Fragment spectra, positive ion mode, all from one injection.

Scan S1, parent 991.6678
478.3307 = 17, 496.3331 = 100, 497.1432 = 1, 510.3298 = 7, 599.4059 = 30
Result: Composition C48H101N2O14P2+; not identified further. This scan alone may not settle the call. Elutes at 445 s.
Annotated peaks: 478.3307 = C31H44NO3+

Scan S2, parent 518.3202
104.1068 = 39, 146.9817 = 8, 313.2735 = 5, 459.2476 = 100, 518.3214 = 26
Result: Probably LPC 16:0, C24H50NO7P, as [M+Na]+. Elutes at 440 s.
Annotated peaks: 518.3214 = C24H50NNaO7P+ precursor; 459.2476 = C21H41NaO7P+ (loss of C3H9N); 313.2735 = C19H37O3+; 146.9817 = C2H5NaO4P+; 104.1068 = C5H14NO+

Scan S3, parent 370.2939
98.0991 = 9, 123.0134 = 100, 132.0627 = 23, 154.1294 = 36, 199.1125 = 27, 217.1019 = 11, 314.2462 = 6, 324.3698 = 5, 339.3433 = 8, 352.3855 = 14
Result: Ion formula probably C21H40NO4+. This scan alone may not settle the call. Some main peaks are unassigned, so the spectrum may be mixed. Elutes at 444 s.

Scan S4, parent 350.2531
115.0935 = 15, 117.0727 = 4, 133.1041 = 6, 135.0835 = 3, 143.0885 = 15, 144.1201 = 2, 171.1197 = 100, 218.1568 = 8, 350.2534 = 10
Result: Tentative formulas, best first: C18H40NOS2+ 0.15. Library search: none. Elutes at 436 s.

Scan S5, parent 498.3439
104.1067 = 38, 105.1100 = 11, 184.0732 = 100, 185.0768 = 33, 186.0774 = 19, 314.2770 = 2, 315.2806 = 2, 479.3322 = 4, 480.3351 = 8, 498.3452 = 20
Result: Composition C24H51NO7P+; not identified further. What was isolated is the M+2 isotope of that ion. Elutes at 443 s.

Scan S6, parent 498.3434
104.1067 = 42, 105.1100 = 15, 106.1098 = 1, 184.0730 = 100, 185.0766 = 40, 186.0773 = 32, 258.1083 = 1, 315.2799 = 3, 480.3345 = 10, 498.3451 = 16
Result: Ion formula probably C24H51NO7P+. What was isolated is the M+2 isotope of that ion. Elutes at 454 s.

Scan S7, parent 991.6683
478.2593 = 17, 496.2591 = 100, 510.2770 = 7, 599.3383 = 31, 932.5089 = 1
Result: Composition C48H101N2O14P2+; not identified further. This scan alone may not settle the call. Elutes at 454 s.
Annotated peaks: 478.2593 = C29H36NO5+

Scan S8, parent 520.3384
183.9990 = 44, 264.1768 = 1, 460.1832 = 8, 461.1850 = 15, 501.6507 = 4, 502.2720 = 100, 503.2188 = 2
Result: Composition C26H51NO7P+; not identified further. This scan alone may not settle the call. Some main peaks are unassigned, so the spectrum may be mixed. Elutes at 435 s.

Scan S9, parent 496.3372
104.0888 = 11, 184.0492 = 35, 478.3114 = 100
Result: Ion formula probably C24H51NO7P+. Some main peaks are unassigned, so the spectrum may be mixed. Elutes at 445 s.

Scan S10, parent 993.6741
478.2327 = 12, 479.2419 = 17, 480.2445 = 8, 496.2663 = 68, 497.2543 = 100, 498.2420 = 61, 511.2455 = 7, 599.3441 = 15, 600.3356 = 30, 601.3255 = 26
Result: Ion formula probably C48H101N2O14P2+. What was isolated is the M+2 isotope of that ion. Elutes at 448 s.

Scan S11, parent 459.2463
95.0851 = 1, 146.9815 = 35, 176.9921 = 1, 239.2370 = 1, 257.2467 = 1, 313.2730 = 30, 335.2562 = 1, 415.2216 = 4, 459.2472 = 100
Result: [M+Na]+ of C21H41O7P; a weak lead is C=COP(=O)(O)OCC(O)COC(=O)CCCCCCCCCCCCCCC or something close to it. Elutes at 452 s.
Annotated peaks: 459.2472 = C21H41NaO7P+ precursor; 313.2730 = C19H37O3+; 146.9815 = C2H5NaO4P+
Candidates for C21H41O7P [M+Na]+, with the chance of each: C=COP(=O)(O)OCC(O)COC(=O)CCCCCCCCCCCCCCC (0.25); CCCCCCCCCCCCCCCC(=O)OCC(O)COP1(=O)OCCO1 (in silico) (0.10); none of these (0.65)

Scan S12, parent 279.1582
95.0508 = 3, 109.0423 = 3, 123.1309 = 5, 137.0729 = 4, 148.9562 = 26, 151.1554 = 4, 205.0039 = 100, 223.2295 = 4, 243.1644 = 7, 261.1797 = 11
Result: Composition C16H23O4+; not identified further. This scan alone may not settle the call. Some main peaks are unassigned, so the spectrum may be mixed. Elutes at 440 s.

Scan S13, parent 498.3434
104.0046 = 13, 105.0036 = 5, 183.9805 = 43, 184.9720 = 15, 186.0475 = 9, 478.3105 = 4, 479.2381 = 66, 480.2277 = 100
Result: Ion formula probably C27H48NO7+. This scan alone may not settle the call. Some main peaks are unassigned, so the spectrum may be mixed. Elutes at 454 s.

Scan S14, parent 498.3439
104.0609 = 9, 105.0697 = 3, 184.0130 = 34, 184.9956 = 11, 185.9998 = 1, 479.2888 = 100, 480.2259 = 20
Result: Composition C24H51NO7P+; not identified further. What was isolated is the M+2 isotope of that ion. Elutes at 443 s.

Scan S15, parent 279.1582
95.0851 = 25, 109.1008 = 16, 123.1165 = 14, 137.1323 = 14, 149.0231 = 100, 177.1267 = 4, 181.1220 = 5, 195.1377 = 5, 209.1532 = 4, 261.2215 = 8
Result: Likely formula C16H22O4 ([M+H]+, ion C16H23O4+). Elutes at 440 s.
Annotated peaks: 209.1532 = C13H21O2+ (loss of C3H2O2); 195.1377 = C12H19O2+ (loss of C4H4O2); 181.1220 = C11H17O2+ (loss of C5H6O2); 177.1267 = C12H17O+; 149.0231 = C8H5O3+; 137.1323 = C10H17+; 123.1165 = C9H15+; 109.1008 = C8H13+; 95.0851 = C7H11+
Candidates for C16H22O4 [M+H]+, with the chance of each: Dibutyl phthalate, CCCCOC(=O)c1ccccc1C(=O)OCCCC (0.30); Diisobutyl phthalate, CC(C)COC(=O)c1ccccc1C(=O)OCC(C)C (0.07); MEHP, CCCCC(CC)COC(=O)c1ccccc1C(=O)O (0.05); none of these (0.58)

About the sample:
Sample origin: Homo sapiens
Acquired on: LTQ Velos ETD
Sample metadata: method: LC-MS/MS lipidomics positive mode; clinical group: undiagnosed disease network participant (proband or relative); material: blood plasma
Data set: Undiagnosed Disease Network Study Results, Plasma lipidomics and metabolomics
